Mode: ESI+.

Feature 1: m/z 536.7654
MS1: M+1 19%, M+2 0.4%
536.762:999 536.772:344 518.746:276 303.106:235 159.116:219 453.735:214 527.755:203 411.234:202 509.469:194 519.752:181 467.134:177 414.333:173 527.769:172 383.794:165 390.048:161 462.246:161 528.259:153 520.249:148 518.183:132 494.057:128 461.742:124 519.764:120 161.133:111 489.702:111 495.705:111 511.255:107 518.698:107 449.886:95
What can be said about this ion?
Likely multiply charged ion. This ion alone may not settle the call. Estimated probability 0.90. tR 4.6 min. Collision energy 10.

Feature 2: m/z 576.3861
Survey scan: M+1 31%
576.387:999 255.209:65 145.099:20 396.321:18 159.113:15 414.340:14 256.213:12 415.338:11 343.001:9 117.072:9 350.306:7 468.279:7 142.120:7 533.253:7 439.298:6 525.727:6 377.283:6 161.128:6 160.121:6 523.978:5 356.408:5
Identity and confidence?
Tentative composition C33H54NO7+. tR 4.6 min. Collision energy 10.

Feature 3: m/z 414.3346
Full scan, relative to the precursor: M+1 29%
414.334:999[C27H44NO2+ (precursor)] 273.218:61 255.210:59[C19H27+ (loss of C8H17NO2)] 161.133:33[C12H17+] 147.115:20[C11H15+] 368.329:18[C26H42N+ (loss of CH2O2)] 105.069:16[C8H9+] 173.131:15[C13H17+] 119.085:13[C9H11+] 145.101:12[C11H13+] 135.117:12[C10H15+] 274.225:12 256.215:10 162.125:9 162.135:9 133.099:9 256.208:8 69.032:8 112.112:8[C7H14N+] 81.069:7[C6H9+] 229.976:7 397.330:7 294.269:7 83.047:6 187.150:6 177.165:6 197.074:6 271.024:6
Annotation?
The ion is C27H44NO2+. Possibly formed in the source. Estimated probability 1.00. tR 4.7 min. Collision energy 10.

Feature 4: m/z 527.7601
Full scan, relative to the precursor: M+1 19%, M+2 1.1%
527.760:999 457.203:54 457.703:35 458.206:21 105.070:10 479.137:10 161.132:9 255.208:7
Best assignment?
Likely multiply charged ion. This ion alone may not settle the call. Estimated probability 0.90. tR 4.7 min. Collision energy 10.

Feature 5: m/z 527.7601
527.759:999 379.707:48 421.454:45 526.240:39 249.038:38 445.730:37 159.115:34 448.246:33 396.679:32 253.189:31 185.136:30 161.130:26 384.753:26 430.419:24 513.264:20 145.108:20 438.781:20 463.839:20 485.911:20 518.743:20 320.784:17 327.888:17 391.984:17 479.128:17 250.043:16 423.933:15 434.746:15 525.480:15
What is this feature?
Likely multiply charged ion. This ion alone may not settle the call. Estimated probability 0.90. The spectrum may be mixed. tR 4.6 min. Collision energy 10.

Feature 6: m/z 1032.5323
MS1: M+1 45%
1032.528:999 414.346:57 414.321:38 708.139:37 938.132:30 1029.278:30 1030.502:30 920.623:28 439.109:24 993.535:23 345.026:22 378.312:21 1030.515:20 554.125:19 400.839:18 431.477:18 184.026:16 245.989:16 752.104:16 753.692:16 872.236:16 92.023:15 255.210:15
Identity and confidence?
The ion is C50H82NO21+. This scan alone may not settle the call. tR 4.6 min. Collision energy 10.

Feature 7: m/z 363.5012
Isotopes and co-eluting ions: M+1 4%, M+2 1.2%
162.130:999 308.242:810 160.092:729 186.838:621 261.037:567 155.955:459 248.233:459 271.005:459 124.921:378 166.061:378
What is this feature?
Likely multiply charged ion. This ion alone may not settle the call. Estimated probability 0.90. tR 4.6 min. Collision energy 10.

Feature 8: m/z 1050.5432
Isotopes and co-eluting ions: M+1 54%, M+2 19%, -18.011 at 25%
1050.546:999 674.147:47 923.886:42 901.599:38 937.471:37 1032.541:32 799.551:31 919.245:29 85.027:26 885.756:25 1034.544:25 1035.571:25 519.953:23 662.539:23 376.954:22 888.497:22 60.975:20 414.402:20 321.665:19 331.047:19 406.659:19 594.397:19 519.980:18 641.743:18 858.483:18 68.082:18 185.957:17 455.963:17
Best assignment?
Tentative composition C50H84NO22+. This scan alone may not settle the call. tR 4.6 min. Collision energy 10.

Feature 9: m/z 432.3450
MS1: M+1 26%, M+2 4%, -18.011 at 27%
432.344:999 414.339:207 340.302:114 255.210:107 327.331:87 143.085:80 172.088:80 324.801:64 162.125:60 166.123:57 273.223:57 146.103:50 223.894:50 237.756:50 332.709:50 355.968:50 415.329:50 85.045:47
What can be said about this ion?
Tentative composition C27H46NO3+. tR 4.6 min. Collision energy 10.

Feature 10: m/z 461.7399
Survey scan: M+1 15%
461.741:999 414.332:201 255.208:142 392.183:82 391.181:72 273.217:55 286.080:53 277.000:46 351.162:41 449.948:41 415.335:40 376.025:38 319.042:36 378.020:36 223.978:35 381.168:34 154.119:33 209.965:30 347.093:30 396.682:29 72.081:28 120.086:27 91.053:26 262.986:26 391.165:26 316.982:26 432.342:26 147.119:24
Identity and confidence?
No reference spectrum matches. No formula scored well. tR 4.7 min. Collision energy 10.

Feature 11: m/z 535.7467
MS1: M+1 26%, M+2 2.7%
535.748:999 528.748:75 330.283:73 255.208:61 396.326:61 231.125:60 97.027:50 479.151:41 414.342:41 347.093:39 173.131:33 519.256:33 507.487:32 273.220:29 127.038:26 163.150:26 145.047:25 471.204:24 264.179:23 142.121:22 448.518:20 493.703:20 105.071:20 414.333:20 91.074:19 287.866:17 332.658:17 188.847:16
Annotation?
Likely multiply charged ion. This ion alone may not settle the call. Estimated probability 0.90. tR 4.7 min. Collision energy 10.

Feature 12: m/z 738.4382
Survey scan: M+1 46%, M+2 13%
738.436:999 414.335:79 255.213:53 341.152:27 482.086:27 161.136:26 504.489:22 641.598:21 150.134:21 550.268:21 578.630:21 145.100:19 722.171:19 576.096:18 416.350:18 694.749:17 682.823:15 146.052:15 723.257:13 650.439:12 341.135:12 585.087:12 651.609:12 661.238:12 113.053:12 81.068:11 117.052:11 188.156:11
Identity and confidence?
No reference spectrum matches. No formula scored well. Precursor loses C12H20O10 to 414.335. tR 4.7 min. Collision energy 10.

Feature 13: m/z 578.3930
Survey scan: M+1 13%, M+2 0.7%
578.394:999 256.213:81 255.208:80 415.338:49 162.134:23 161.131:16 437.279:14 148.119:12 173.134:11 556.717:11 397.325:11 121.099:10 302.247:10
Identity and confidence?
Tentative composition C33H54NO7+. What was isolated is the M+2 isotope of that ion. tR 4.7 min. Collision energy 10.

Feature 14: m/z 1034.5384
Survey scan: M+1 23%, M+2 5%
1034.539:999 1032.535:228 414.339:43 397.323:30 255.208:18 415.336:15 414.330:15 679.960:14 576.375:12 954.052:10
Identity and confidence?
Tentative composition C50H82NO21+. What was isolated is the M+2 isotope of that ion. Estimated probability 0.68. tR 4.7 min. Collision energy 10.

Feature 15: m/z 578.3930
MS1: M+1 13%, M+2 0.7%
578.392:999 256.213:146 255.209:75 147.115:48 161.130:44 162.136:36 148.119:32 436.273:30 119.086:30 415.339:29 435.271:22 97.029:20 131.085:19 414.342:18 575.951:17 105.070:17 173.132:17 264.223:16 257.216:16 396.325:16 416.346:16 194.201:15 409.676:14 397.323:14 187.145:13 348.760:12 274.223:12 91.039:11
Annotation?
Tentative composition C33H54NO7+. What was isolated is the M+2 isotope of that ion. tR 4.7 min. Collision energy 10.

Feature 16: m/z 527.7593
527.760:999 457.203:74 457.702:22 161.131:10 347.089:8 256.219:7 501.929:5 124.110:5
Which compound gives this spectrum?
Likely multiply charged ion. This ion alone may not settle the call. Estimated probability 0.90. The spectrum may be mixed. tR 4.7 min. Collision energy 10.

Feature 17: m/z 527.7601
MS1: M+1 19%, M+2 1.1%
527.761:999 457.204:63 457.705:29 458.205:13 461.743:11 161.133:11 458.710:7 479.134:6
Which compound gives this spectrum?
Likely multiply charged ion. This ion alone may not settle the call. Estimated probability 0.90. tR 4.7 min. Collision energy 10.

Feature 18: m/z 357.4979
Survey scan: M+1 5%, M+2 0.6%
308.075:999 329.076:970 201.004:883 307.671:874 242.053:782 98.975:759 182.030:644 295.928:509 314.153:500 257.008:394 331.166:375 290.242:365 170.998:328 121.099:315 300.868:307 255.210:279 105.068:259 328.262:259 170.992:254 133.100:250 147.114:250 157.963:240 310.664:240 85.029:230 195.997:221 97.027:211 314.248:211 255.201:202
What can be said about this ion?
Likely multiply charged ion. This ion alone may not settle the call. Estimated probability 0.90. tR 4.7 min. Collision energy 10.

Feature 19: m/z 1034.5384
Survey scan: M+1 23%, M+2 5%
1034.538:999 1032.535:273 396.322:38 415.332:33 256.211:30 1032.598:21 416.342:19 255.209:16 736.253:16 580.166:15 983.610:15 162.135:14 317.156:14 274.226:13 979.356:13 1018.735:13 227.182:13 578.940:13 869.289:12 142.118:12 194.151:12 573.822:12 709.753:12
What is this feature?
Tentative composition C50H82NO21+. What was isolated is the M+2 isotope of that ion. Estimated probability 0.68. tR 4.7 min. Collision energy 10.

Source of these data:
Instrument: Waters SYNAPT G2-S
